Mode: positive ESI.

MsmsSpectrum(spectrum="S1", selected_ion_mz=407.2882, ms2=[(407.289, 100, "C21H40N2NaO4+ precursor"), (194.079, 10, "C8H13NNaO3+"), (211.106, 3), (193.094, 2, "C8H14N2NaO2+"), (151.087, 2, "C8H11N2O+"), (150.087, 1), (195.078, 1), (97.102, 1, "C7H13+"), (85.939, 1), (112.076, 1, "C6H10NO+"), (182.108, 1), (188.105, 1, "C10H15NNaO+"), (388.184, 1), (136.060, 1, "C4H10NO4+"), (195.106, 1), (302.334, 1), (207.099, 1, "C10H16NaO3+"), (241.055, 1)])
Call: Ion C21H40N2NaO4+, likely [M+Na]+ of C21H40N2O4; structure open. RT = 6.0 min

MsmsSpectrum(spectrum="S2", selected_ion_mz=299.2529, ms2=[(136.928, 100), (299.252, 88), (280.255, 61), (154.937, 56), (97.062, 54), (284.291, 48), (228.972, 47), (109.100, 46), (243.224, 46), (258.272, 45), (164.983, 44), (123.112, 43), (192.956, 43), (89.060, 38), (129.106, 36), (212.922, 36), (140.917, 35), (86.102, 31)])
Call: Small ions: 89.060 C4H9O2+. No confident formula. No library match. RT = 6.0 min

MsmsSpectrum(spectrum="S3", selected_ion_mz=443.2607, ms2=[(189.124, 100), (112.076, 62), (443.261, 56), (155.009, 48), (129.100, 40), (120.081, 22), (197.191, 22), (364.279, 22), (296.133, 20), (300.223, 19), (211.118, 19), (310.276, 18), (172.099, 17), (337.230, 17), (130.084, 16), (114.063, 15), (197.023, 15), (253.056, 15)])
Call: Small ions: 120.081 C8H10N+, 112.076 C6H10NO+. No confident formula. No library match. RT = 5.1 min

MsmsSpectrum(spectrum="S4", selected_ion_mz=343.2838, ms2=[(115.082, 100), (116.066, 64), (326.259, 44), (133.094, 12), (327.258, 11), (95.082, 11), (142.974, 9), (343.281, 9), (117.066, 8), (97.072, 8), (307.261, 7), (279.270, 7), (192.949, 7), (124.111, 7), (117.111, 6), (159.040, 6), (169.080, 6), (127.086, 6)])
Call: Small ions: 124.111 C8H14N+, 117.066 C4H9N2O2+. No confident formula. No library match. RT = 5.6 min

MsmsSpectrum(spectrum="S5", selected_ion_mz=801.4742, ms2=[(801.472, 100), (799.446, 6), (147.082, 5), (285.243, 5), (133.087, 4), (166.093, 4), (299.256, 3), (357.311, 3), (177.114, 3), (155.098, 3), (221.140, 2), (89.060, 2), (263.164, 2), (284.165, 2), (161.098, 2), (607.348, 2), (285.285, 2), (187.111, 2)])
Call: Small ions: 89.060 C4H9O2+. No confident formula. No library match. RT = 5.7 min

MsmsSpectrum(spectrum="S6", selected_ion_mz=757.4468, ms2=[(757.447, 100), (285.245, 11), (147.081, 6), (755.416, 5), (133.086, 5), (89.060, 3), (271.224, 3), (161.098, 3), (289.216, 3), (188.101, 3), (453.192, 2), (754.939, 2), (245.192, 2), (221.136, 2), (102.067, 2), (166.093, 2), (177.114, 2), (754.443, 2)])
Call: Small ions: 133.086 C6H13O3+, 89.060 C4H9O2+. No confident formula. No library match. RT = 5.7 min

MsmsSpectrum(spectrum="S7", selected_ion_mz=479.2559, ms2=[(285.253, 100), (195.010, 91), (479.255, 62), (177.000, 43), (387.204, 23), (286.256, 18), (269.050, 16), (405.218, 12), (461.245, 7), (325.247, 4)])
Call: Formula candidates: C25H39N2O5S+ (76% of fragment height). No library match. RT = 5.9 min

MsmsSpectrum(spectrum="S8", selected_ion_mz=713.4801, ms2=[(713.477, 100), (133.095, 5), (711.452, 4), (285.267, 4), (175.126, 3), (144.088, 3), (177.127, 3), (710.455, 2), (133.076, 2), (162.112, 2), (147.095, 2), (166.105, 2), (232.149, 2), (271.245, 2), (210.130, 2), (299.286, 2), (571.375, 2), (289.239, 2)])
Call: Small ions: 133.076 C8H9N2+. No confident formula. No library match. RT = 5.8 min

MsmsSpectrum(spectrum="S9", selected_ion_mz=425.2304, ms2=[(155.011, 100, "C3H8O5P+"), (271.226, 99, "C16H31O3+"), (283.227, 52, "C17H31O3+"), (98.984, 34, "H4O4P+"), (272.230, 18), (284.229, 15), (252.231, 13), (109.099, 12), (97.100, 9, "C7H13+"), (123.117, 9, "C9H15+"), (95.085, 9, "C7H11+"), (215.201, 7, "C13H27O2+"), (135.116, 5, "C10H15+"), (156.015, 5), (81.068, 4), (93.070, 4, "C7H9+"), (233.214, 4)])
Call: Best ion formula, uncertain: C19H38O8P+. Likely class: Glycerophospholipids. RT = 5.5 min

MsmsSpectrum(spectrum="S10", selected_ion_mz=913.5029, ms2=[(285.243, 100, "C17H33O3+"), (286.246, 16), (421.233, 10, "C20H38O7P+"), (439.244, 6), (155.010, 5, "C3H8O5P+")])
Call: Tentatively the lipid LPG 14:0 (C20H41O9P, [2M+H]+). This ion alone may not settle the call. RT = 6.0 min

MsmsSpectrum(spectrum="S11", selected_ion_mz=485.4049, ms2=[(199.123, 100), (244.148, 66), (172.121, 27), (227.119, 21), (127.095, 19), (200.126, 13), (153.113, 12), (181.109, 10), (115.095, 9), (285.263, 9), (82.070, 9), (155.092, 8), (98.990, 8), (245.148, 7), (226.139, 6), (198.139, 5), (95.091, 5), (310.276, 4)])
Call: Small ions: 155.092 C6H11N4O+, 153.113 C7H13N4+. No confident formula. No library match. RT = 5.8 min

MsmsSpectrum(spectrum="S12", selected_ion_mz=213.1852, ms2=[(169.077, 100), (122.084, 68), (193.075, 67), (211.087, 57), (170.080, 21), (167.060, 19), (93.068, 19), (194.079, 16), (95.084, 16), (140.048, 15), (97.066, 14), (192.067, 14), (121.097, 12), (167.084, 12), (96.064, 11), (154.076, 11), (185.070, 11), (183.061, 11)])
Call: Best ion formula, uncertain: C13H25O2+. Much of the strong signal is not assigned to this ion. RT = 5.2 min

MsmsSpectrum(spectrum="S13", selected_ion_mz=465.2222, ms2=[(195.003, 100, "C3H9NaO6P+"), (271.226, 68, "C16H31O3+"), (272.229, 16), (176.992, 10, "C3H7NaO5P+"), (215.201, 9, "C13H27O2+"), (109.101, 5, "C8H13+"), (465.222, 4, "C19H39NaO9P+ precursor"), (123.117, 4, "C9H15+")])
Call: Ion C19H39NaO9P+, likely [M+Na]+ of C19H39O9P; structure open. Likely class: Glycerophospholipids. RT = 5.5 min

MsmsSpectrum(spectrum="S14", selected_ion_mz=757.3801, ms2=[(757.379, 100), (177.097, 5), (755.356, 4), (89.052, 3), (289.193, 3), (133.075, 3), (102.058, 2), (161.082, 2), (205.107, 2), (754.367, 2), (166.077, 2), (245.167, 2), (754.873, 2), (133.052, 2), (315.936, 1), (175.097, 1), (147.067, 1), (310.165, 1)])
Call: Small ions: 133.075 C8H9N2+. No confident formula. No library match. RT = 5.7 min

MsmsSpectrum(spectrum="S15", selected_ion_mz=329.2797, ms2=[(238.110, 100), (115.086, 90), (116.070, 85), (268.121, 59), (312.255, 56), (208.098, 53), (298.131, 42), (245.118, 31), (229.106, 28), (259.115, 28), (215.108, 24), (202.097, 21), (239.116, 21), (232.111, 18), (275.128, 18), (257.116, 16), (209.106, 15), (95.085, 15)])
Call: Ion formula C18H37N2O3+; adduct and structure open. Much of the strong signal is not assigned to this ion. RT = 5.3 min

MsmsSpectrum(spectrum="S16", selected_ion_mz=429.2245, ms2=[(257.211, 100, "C15H29O3+"), (258.215, 17), (155.010, 11, "C3H8O5P+"), (98.984, 10, "H4O4P+"), (109.101, 8, "C8H13+"), (183.175, 7, "C12H23O+"), (95.086, 6, "C7H11+")])
Call: Tentatively the lipid LPG 12:0 (C18H37O9P, [M+H]+). RT = 5.4 min

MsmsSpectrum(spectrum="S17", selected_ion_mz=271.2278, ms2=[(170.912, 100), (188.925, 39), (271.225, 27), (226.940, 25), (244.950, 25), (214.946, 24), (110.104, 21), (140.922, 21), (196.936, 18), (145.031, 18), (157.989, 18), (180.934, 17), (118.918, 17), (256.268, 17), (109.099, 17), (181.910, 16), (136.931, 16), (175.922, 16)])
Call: No confident formula. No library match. RT = 5.5 min

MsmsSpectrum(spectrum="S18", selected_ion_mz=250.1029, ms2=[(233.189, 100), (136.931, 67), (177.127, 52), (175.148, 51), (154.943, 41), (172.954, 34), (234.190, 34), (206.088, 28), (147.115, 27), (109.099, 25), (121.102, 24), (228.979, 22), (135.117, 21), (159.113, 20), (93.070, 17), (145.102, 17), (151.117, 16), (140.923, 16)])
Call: Small ions: 135.117 C10H15+, 121.102 C9H13+, 93.070 C7H9+. No confident formula. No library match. RT = 5.5 min

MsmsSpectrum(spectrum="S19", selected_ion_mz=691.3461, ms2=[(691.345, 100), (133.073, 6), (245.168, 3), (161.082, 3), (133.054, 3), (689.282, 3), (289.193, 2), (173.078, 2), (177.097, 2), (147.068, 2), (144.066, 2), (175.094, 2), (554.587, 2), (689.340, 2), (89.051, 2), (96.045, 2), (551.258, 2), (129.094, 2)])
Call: Small ions: 144.066 C6H10NO3+, 96.045 C5H6NO+. No confident formula. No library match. RT = 5.7 min

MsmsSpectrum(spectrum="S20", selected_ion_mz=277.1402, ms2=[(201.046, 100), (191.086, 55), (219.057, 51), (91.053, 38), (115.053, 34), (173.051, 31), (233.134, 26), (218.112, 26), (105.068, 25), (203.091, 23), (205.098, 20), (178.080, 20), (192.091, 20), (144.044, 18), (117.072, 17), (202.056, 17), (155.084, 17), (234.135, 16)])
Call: Precursor loses HNCO to 234.135. No confident formula. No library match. RT = 5.1 min

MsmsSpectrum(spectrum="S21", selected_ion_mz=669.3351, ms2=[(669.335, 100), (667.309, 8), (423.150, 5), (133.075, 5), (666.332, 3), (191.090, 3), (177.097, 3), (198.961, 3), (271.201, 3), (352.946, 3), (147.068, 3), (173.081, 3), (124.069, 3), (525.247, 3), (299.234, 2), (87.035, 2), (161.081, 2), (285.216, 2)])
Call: Small ions: 133.075 C8H9N2+. No confident formula. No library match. RT = 5.7 min

MsmsSpectrum(spectrum="S22", selected_ion_mz=383.3272, ms2=[(112.076, 100, "C6H10NO+"), (189.124, 65, "C8H17N2O3+"), (130.086, 33, "C6H12NO2+"), (172.098, 28), (129.103, 21, "C6H13N2O+"), (84.080, 19, "C5H10N+"), (147.111, 8), (294.277, 7, "C19H36NO+"), (154.088, 7), (126.092, 7, "C7H12NO+"), (113.078, 7), (383.325, 6, "C22H43N2O3+ precursor"), (190.128, 6), (326.269, 6, "C19H36NO3+"), (171.115, 5)])
Call: Best ion formula, uncertain: C22H43N2O3+. RT = 6.0 min

MsmsSpectrum(spectrum="S23", selected_ion_mz=420.2120, ms2=[(377.169, 100, "C15H31NaO7P+"), (257.211, 72, "C15H29O3+"), (195.004, 25), (359.158, 19, "C15H29NaO6P+"), (378.172, 16), (258.216, 15), (297.201, 11), (120.966, 9), (109.102, 7), (176.991, 6, "C3H7NaO5P+"), (95.085, 6, "C7H11+"), (420.212, 6, "C17H36NNaO7P+ precursor"), (298.206, 4)])
Call: Probably LPE 12:0, C17H36NO7P, as [M+Na]+. RT = 5.3 min

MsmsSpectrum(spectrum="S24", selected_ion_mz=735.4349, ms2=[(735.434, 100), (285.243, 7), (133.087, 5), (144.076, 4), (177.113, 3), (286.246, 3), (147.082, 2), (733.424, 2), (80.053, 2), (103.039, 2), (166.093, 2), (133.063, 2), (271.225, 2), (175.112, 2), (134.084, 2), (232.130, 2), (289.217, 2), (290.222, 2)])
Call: Small ions: 144.076 C5H10N3O2+, 103.039 C4H7O3+. No confident formula. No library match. RT = 5.7 min

MsmsSpectrum(spectrum="S25", selected_ion_mz=385.3064, ms2=[(112.075, 100, "C6H10NO+"), (189.123, 47, "C8H17N2O3+"), (172.097, 21, "C8H14NO3+"), (130.086, 17, "C6H12NO2+"), (113.079, 9), (84.080, 8), (154.088, 8), (129.102, 8, "C6H13N2O+"), (173.097, 6), (326.271, 5, "C19H36NO3+"), (126.091, 5, "C7H12NO+"), (147.114, 4)])
Call: Best ion formula, uncertain: C21H41N2O4+. RT = 6.0 min

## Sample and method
Listed for the study as a whole: Staphylococcus aureus, Staphylococcus haemolyticus, Acinetobacter pittii, Pantoea conspicua
Instrument: maXis
Study design: Bacterial isolates from the International Space Station were extracted with 50% methanol and profiled by C18 LC-MS/MS in positive mode. The study pairs metabolomic data with metagenomes of each isolate. Runs include isolate samples, solvent and resuspension buffer blanks.
This injection: method: C18 reversed phase, positive mode, maXis Impact; material: bacterial isolate extract; extract: 50% methanol
Study: Metabolome vs Metagenome Project
Keywords: Bacteria, ISS
